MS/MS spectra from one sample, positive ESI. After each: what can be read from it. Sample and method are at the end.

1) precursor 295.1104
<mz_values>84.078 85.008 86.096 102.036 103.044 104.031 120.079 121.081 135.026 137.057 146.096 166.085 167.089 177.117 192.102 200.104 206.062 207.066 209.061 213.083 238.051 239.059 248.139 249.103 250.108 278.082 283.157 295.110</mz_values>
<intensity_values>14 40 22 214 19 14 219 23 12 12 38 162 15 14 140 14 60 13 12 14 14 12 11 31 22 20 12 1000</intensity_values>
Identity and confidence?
Ion C14H19N2O3S+, likely [M+H]+ of C14H18N2O3S; structure open. (p = 0.88). Observed at 4.6 min.
Fragment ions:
- 86.096: C5H12N+
- 102.036: C4H8NS+
- 120.079: C8H10N+
- 135.026: C8H7S+
- 146.096: C10H12N+
- 166.085: C9H12NO2+
- 206.062: C11H12NOS+ (C3H7NO2 lost)
- 209.061: C11H13O2S+ (C3H6N2O lost)
- 238.051: C11H12NO3S+ (C3H7N lost)
- 249.103: C13H17N2OS+ (CH2O2 lost)
- 278.082: C14H16NO3S+ (NH3 lost)
- 295.110: C14H19N2O3S+ precursor
Structure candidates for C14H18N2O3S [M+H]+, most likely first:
- CC1NC(C(=O)NC(Cc2ccccc2)C(=O)O)CS1 (20%)
- none of these (80%)

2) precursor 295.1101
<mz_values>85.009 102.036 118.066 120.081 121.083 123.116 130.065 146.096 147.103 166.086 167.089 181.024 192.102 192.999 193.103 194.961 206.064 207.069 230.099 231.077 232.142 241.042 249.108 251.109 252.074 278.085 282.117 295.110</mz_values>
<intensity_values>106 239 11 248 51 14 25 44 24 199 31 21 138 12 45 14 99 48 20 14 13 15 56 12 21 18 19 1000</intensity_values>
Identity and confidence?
Ion C14H19N2O3S+, likely [M+H]+ of C14H18N2O3S; structure open. (p = 0.88). Observed at 4.6 min.
Fragment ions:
- 85.009: C4H5S+
- 102.036: C4H8NS+
- 120.081: C8H10N+
- 123.116: C9H15+
- 130.065: C9H8N+
- 146.096: C10H12N+
- 166.086: C9H12NO2+
- 231.077: C9H15N2O3S+ (C5H4 lost)
- 295.110: C14H19N2O3S+ precursor
Structure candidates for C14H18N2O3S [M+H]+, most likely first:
- CC1NC(C(=O)NC(Cc2ccccc2)C(=O)O)CS1 (20%)
- none of these (80%)

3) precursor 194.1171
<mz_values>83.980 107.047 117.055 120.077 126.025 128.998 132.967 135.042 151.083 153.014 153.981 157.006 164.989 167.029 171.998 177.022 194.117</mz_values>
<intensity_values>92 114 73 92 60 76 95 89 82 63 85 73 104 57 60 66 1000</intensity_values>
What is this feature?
Best ion formula, uncertain: C11H16NO2+. Observed at 4.6 min.

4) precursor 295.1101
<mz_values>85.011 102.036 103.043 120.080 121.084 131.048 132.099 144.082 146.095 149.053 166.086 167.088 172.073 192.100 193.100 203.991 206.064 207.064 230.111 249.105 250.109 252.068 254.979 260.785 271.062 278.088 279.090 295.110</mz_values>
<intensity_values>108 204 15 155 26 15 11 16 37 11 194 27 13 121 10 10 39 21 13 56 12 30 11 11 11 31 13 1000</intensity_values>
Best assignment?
Ion C14H19N2O3S+, likely [M+H]+ of C14H18N2O3S; structure open. (p = 0.88). Observed at 4.6 min.
Fragment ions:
- 85.011: C4H5S+
- 102.036: C4H8NS+
- 120.080: C8H10N+
- 131.048: C9H7O+
- 146.095: C10H12N+
- 166.086: C9H12NO2+
- 172.073: C11H10NO+
- 192.100: C11H14NO2+
- 249.105: C13H17N2OS+ (CH2O2 lost)
- 252.068: C12H14NO3S+ (C2H5N lost)
- 295.110: C14H19N2O3S+ precursor
Structure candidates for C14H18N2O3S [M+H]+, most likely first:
- CC1NC(C(=O)NC(Cc2ccccc2)C(=O)O)CS1 (20%)
- none of these (80%)

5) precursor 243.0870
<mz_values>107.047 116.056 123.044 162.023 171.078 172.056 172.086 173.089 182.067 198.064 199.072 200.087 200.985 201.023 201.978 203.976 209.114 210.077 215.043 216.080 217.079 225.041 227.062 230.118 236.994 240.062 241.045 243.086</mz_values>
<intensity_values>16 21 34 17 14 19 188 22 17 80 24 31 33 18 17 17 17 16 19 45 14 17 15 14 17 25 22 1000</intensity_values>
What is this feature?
[M+H]+ of C12H10N4O2; best candidate, uncertain: lumichrome, Cc1cc2nc3[nH]c(=O)[nH]c(=O)c3nc2cc1C. (p = 0.58). Observed at 4.7 min.
Fragment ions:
- 123.044: C7H7O2+
- 172.086: C10H10N3+ (C2HNO2 lost)
- 198.064: C11H8N3O+ (CH3NO lost)
- 199.072: C11H9N3O+•
- 243.086: C12H11N4O2+ precursor
Structure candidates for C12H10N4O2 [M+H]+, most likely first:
- lumichrome, Cc1cc2nc3[nH]c(=O)[nH]c(=O)c3nc2cc1C (58%)
- 9,10-dimethylbenzo[g]pteridine-2,4-dione, Cc1cccc2nc3c(=O)[nH]c(=O)nc-3n(C)c12 (10%)
- none of these (32%)

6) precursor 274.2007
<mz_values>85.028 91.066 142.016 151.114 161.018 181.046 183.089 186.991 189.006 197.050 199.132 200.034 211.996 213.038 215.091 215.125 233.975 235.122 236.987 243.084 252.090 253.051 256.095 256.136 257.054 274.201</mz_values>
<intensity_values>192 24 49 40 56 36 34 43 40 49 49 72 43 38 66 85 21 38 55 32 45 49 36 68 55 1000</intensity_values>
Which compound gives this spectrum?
Best ion formula, uncertain: C14H28NO4+. Observed at 4.7 min.

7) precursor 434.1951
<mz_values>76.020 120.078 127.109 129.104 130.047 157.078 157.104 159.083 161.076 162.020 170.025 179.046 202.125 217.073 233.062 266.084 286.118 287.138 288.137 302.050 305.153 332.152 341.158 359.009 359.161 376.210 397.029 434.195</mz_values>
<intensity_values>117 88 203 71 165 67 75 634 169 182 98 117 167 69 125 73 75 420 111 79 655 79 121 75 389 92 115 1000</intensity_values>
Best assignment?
Ion C18H32N3O7S+, likely [M+H]+ of C18H31N3O7S; structure open. This scan alone may not settle the call. (p = 0.90). Observed at 4.8 min.
Fragment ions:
- 157.078: C7H13N2S+
- 157.104: C9H17S+
- 159.083: C8H15OS+
- 170.025: C7H8NO2S+
- 202.125: C10H20NOS+
- 217.073: C15H9N2+
- 287.138: C16H19N2O3+
- 332.152: C15H26NO5S+
- 341.158: C17H25O7+ (CH7N3S lost)
- 359.161: C16H27N2O5S+ (C2H5NO2 lost)
- 434.195: C18H32N3O7S+ precursor
Structure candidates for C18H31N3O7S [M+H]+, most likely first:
- CCCCCC(=O)CCSCC(NC(=O)CCC(N)C(=O)O)C(=O)NCC(=O)O (in silico) (15%)
- none of these (85%)

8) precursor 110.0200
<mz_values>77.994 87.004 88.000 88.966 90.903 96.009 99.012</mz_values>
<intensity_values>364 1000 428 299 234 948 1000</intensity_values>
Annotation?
Probably not a sample metabolite as such: magnesium adduct ion, MgC2H4N3O+. This scan alone may not settle the call. (p = 0.89). Observed at 4.8 min.

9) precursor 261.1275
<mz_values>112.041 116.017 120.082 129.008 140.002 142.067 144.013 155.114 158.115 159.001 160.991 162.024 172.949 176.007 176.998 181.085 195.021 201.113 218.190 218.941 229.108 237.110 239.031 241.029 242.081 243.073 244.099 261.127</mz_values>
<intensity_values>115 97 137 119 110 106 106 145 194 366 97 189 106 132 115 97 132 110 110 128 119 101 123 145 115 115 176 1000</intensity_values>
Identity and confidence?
Mass differences fit NH3 to 244.099. Observed at 4.8 min.

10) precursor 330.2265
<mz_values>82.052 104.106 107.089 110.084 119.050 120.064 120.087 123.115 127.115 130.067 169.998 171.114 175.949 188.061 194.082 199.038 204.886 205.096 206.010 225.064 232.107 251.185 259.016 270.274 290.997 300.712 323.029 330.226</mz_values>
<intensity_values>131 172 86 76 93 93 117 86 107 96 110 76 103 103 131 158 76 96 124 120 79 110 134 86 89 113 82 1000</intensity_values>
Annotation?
Best ion formula, uncertain: C17H32NO5+. Observed at 4.8 min.

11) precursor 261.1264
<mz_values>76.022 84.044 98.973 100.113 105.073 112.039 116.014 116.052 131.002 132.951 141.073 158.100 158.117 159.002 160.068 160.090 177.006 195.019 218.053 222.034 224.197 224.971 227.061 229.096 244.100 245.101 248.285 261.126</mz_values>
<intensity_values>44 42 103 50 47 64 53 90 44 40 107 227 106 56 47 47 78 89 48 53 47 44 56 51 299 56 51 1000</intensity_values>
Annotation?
Best ion formula, uncertain: C11H21N2O3S+. (p = 0.59). Observed at 4.8 min.
Fragment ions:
- 84.044: C4H6NO+
- 105.073: C5H13S+
- 112.039: C5H6NO2+
- 116.014: C4H6NOS+
- 116.052: C5H10NS+
- 141.073: C8H13S+
- 158.100: C8H16NS+
- 158.117: C8H16NO2+
- 244.100: C11H18NO3S+ (NH3 lost)
- 261.126: C11H21N2O3S+ precursor

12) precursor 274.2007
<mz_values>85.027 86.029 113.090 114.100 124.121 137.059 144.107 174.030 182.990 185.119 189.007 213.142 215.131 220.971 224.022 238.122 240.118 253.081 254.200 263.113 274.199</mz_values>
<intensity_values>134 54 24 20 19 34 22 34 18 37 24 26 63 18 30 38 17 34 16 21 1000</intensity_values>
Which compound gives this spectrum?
Best ion formula, uncertain: C14H28NO4+. Observed at 4.8 min.

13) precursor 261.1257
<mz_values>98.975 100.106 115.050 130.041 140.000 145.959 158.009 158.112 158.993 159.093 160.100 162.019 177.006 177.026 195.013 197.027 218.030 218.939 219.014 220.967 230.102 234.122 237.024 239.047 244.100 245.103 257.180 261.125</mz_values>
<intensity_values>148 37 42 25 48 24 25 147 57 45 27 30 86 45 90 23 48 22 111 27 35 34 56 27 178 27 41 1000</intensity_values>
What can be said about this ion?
Best ion formula, uncertain: C11H21N2O3S+. This scan alone may not settle the call. Observed at 4.8 min.

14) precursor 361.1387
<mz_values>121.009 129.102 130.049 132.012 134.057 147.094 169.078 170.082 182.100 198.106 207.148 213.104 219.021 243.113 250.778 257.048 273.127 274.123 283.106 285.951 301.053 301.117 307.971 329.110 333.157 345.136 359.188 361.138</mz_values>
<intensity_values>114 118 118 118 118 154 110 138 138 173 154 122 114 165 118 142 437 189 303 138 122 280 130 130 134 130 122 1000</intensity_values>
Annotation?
Best ion formula, uncertain: C18H21N2O6+. This scan alone may not settle the call. Observed at 4.8 min.

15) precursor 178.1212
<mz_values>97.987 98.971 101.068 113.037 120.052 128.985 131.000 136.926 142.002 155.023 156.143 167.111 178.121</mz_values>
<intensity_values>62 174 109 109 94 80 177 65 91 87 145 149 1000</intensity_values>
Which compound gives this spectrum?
Best ion formula, uncertain: C11H16NO+. This scan alone may not settle the call. Observed at 4.9 min.

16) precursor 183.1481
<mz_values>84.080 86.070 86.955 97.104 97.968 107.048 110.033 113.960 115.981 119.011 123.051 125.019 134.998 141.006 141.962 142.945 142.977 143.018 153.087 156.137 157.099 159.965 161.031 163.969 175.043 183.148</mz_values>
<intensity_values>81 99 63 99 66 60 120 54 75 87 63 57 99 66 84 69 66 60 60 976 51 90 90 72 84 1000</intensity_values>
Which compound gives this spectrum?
Ion C10H19N2O+, likely [M+H]+ of C10H18N2O; structure open. This scan alone may not settle the call. (p = 0.86). Observed at 4.9 min.
Fragment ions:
- 84.080: C5H10N+ (C5H9NO lost)
- 156.137: C9H18NO+ (HCN lost)
- 183.148: C10H19N2O+ precursor

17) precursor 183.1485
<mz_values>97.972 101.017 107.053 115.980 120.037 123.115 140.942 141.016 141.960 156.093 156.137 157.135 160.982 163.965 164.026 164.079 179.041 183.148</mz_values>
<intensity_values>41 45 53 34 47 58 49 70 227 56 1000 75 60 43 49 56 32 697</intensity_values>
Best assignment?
Ion C10H19N2O+, likely [M+H]+ of C10H18N2O; structure open. This scan alone may not settle the call. (p = 0.92). Observed at 4.9 min.
Fragment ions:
- 156.137: C9H18NO+ (HCN lost)
- 183.148: C10H19N2O+ precursor

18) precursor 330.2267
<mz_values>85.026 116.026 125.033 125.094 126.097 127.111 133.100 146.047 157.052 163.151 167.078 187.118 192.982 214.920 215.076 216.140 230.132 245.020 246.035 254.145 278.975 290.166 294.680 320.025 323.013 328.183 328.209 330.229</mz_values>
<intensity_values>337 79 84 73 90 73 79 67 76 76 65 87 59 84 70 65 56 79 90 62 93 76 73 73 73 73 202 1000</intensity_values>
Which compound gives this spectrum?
By mass alone: 125.033 C5H5N2O2+. Observed at 4.9 min.

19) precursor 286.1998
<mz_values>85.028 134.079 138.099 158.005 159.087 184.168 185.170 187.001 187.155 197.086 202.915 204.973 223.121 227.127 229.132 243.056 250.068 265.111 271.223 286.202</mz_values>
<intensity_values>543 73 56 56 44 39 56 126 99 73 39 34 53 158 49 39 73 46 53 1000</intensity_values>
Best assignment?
Best ion formula, uncertain: C15H28NO4+. (p = 0.72). Observed at 5.0 min.
Fragment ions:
- 85.028: C4H5O2+
- 184.168: C11H22NO+
- 227.127: C12H19O4+ (C3H9N lost)
- 286.202: C15H28NO4+ precursor

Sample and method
Sample origin: Mus musculus
MS platform: maXis
Health: autism spectrum disorder model
Title: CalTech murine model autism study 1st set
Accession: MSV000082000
